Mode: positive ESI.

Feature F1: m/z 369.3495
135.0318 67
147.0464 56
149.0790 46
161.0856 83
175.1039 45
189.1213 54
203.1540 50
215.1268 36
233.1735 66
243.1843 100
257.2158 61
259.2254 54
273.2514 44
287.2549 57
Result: The ion is C27H45+. A better scan would help confirm this. Much of the strong signal is not assigned to this ion. RT 28.9 min.

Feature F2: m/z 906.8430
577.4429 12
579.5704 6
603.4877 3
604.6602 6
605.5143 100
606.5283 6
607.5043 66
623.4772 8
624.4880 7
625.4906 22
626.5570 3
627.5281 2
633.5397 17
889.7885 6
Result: Best ion formula, uncertain: C57H112NO6+. A better scan would help confirm this. Much of the strong signal is not assigned to this ion. RT 28.9 min.

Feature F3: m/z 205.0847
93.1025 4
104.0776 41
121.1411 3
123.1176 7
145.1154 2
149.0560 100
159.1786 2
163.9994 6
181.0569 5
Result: Best ion formula, uncertain: C12H13O3+. A better scan would help confirm this. Much of the strong signal is not assigned to this ion. RT 29.0 min.

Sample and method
Species: Homo sapiens
Acquired on: LTQ Velos ETD
Clinical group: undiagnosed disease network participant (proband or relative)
Method: LC-MS/MS lipidomics, positive mode
Material: blood plasma
Study: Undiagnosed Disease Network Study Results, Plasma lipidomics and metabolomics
